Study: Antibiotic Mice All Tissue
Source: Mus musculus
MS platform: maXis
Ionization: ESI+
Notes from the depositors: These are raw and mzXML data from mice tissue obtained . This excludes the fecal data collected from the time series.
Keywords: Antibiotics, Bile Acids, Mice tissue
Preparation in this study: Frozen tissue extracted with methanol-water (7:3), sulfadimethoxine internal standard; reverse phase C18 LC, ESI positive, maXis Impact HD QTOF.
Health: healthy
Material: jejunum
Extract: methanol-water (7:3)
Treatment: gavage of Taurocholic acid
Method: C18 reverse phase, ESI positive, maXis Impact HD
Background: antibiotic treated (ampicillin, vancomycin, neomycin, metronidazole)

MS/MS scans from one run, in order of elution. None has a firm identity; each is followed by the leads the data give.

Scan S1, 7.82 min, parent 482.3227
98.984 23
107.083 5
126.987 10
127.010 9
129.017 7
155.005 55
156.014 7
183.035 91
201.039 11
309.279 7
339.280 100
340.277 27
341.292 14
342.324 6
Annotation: Tentative formulas, best first: C23H49NO7P+ (79% of fragment height). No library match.

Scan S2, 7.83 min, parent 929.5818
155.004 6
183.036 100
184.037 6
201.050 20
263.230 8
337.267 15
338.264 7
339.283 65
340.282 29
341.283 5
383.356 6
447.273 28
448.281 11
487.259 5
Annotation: Ion formula probably C46H91O14P2+. Another ion of the same compound would help confirm this.

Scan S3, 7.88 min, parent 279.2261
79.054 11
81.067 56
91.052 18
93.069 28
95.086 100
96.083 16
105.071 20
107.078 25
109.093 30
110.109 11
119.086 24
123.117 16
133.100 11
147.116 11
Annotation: Low-mass fragments fit 79.054 C6H7+. No formula scored well. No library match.

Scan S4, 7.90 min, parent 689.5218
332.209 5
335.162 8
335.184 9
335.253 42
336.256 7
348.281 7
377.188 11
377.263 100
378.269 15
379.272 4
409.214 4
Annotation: Ion formula probably C37H74N2O7P+.

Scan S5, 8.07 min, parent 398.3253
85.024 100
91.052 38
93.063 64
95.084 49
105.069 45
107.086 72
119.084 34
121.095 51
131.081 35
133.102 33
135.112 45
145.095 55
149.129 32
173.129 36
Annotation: Peaks explained: 119.084 C9H11+, 107.086 C8H11+, 105.069 C8H9+. Ion formula C23H44NO4+; adduct and structure open. Some main peaks are unassigned, so the spectrum may be mixed.

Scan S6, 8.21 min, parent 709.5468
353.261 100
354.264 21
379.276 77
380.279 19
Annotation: Tentative formulas, best first: C37H78N2O8P+ (95% of fragment height). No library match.

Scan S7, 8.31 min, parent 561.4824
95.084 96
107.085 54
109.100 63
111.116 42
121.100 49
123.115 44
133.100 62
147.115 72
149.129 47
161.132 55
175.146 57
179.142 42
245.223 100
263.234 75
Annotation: Ion formula probably C36H65O4+. This scan alone may not settle the call. Some main peaks are unassigned, so the spectrum may be mixed.

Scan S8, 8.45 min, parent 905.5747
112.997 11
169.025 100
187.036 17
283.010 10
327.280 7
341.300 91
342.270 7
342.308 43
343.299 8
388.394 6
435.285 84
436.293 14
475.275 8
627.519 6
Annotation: Ion formula probably C50H83NO11P+. The selected precursor is its M+1 isotope peak.

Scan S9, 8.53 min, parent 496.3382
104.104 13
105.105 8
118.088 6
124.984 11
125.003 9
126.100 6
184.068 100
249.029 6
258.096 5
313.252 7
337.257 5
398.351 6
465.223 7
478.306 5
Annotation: Ion formula C24H51NO7P+; adduct and structure open. Some main peaks are unassigned, so the spectrum may be mixed.

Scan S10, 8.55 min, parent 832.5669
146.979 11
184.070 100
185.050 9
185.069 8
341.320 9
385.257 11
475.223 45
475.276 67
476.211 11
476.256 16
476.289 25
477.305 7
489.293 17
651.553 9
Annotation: Main product ions: 651.553 C40H75O6+, 385.257 C21H37O6+, 341.320 C25H41+. Ion formula probably C44H83NO11P+.

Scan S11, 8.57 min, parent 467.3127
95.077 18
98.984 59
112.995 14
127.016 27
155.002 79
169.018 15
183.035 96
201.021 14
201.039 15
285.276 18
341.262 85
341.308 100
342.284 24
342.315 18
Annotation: Ion formula probably C23H48O7P+. This scan alone may not settle the call.

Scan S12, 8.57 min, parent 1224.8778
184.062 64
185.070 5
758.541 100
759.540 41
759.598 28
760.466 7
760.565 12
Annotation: A weak lead: PC O-24:2, C32H62NO7P, [2M+NH4]+. Another ion of the same compound would help confirm this.

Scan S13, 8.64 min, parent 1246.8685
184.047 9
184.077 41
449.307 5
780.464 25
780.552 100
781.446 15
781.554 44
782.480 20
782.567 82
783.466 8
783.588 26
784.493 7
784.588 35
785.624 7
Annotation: Ion formula probably C64H116N11O13+. Likely class: Peptidomimetics.
Chance of each structure for C64H115N11O13 [M+H]+: CC=CCC(C)C(O)C1C(=O)NC(CC)C(=O)N(C)C(CC)C(=O)N(C)C(C(C)COC)C(=O)NC(C(C)C)C(=O)N(C)C(CC(C)C)C(=O)NC(C)C(=O)NC(C)C(=O)N(C)C(CC(C)C)C(=O)N(C)C(CC(C)C)C(=O)N(C)C(C(C)C)C(=O)N1C 14%; CC=CCC(C)C(O)C1C(=O)NC(CC)C(=O)N(C)C(C)C(=O)N(C)C(C(C)CCOC)C(=O)NC(C(C)C)C(=O)N(C)C(CC(C)C)C(=O)NC(C)C(=O)NC(C)C(=O)N(C)C(CC(C)C)C(=O)N(C)C(CC(C)C)C(=O)N(C)C(C(C)C)C(=O)N1C 12%; CC=CCC(C)C(O)C1C(=O)NC(CCC)C(=O)N(C)C(CO)C(=O)N(C)C(CC(C)C)C(=O)NC(C(C)C)C(=O)N(C)C(CC(C)C)C(=O)NC(C)C(=O)NC(C)C(=O)N(C)C(CC(C)C)C(=O)N(C)C(CC(C)C)C(=O)N(C)C(C(C)C)C(=O)N1C 9%; CC=CCC(C)C(O)C1C(=O)NC(CC)C(=O)N(C)C(C)C(=O)N(C)C(CC(C)(C)OC)C(=O)NC(C(C)C)C(=O)N(C)C(CC(C)C)C(=O)NC(C)C(=O)NC(C)C(=O)N(C)C(CC(C)C)C(=O)N(C)C(CC(C)C)C(=O)N(C)C(C(C)C)C(=O)N1C 6%; CC=CCC(C)C(O)C1C(=O)NC(CC)C(=O)N(C)C(CCO)C(=O)N(C)C(CC(C)C)C(=O)NC(C(C)C)C(=O)N(C)C(CC(C)C)C(=O)NC(C)C(=O)NC(C)C(=O)N(C)C(CC(C)C)C(=O)N(C)C(CC(C)C)C(=O)N(C)C(C(C)C)C(=O)N1C 4%; none of these 55%

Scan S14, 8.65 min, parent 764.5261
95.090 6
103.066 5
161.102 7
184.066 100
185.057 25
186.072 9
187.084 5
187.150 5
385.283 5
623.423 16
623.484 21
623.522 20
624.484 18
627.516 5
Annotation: Ion formula probably C43H75NO8P+. This scan alone may not settle the call.

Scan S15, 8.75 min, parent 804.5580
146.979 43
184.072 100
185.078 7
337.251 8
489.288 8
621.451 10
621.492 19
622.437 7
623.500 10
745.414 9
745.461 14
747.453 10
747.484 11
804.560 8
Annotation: Probably PC 38:7, C46H78NO8P, as [M+H]+. This scan alone may not settle the call.

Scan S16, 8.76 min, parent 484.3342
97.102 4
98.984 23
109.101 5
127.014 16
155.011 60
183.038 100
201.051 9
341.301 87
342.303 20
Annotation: Assigned ions: 201.051 C5H14O6P+, 109.101 C8H13+, 98.984 H4O4P+, 97.102 C7H13+. Ion C23H51NO7P+, likely [M+NH4]+ of C23H47O7P; structure open.

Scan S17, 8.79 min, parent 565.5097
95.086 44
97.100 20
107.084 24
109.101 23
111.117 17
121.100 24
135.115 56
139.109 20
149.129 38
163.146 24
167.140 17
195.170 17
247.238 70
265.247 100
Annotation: Low-mass fragments fit 111.117 C8H15+, 109.101 C8H13+, 97.100 C7H13+, 95.086 C7H11+. No formula scored well. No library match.

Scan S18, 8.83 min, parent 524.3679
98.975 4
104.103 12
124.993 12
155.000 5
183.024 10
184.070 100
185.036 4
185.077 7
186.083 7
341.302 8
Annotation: Ion formula C26H55NO7P+; adduct and structure open. This scan alone may not settle the call.

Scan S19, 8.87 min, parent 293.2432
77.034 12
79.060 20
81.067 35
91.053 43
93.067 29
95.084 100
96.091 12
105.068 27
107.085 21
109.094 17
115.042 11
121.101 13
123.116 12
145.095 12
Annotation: No formula scored well. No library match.

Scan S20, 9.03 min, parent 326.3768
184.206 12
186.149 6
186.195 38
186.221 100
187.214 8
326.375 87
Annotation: [M]+ of C22H48N; a weak lead is Didecyl-dimethylammonium, CCCCCCCCCC[N+](C)(C)CCCCCCCCCC or something close to it.
Chance of each structure for C22H48N [M]+: Didecyl-dimethylammonium, CCCCCCCCCC[N+](C)(C)CCCCCCCCCC 56%; none of these 44%

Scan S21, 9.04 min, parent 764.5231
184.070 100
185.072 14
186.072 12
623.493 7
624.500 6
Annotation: Ion formula C43H75NO8P+; adduct and structure open. This scan alone may not settle the call.

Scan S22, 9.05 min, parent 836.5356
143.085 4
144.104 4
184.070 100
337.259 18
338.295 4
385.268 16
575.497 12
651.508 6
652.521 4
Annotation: Ion formula probably C46H79NO10P+. This scan alone may not settle the call.

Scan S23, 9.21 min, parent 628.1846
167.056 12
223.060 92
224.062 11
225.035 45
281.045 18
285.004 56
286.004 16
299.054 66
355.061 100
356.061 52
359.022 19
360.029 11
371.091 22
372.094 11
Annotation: Ion formula C27H34NO16+; adduct and structure open.

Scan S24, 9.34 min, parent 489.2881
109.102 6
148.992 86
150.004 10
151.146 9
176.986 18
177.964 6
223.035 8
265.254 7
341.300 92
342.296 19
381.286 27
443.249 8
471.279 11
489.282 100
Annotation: Mass differences fit H2O to 471.279. Low-mass fragments fit 109.102 C8H13+. No formula scored well. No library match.

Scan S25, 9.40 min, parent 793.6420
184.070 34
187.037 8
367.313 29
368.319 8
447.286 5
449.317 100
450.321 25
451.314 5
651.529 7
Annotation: Fragment formulas: 651.529 C36H76O7P+, 187.037 C4H12O6P+. Ion formula probably C43H90N2O8P+.

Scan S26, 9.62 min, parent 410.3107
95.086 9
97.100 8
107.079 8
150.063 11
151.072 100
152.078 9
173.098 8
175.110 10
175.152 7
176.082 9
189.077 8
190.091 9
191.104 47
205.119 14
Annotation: Low-mass fragments fit 97.100 C7H13+, 95.086 C7H11+. No formula scored well. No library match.

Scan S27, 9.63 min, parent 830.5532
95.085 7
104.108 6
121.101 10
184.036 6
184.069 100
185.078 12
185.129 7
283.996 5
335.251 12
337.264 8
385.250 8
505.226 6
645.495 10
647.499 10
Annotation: Ion formula probably C44H81NO11P+.

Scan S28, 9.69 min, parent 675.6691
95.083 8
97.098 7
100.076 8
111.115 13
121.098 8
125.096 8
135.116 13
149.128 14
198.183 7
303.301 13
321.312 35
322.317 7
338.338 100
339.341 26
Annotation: Ion formula probably C44H87N2O2+. This scan alone may not settle the call. Some main peaks are unassigned, so the spectrum may be mixed.

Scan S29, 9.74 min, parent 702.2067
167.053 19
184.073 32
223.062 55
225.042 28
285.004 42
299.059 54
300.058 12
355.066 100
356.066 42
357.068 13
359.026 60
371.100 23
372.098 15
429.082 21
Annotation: Likely siloxane background ion.
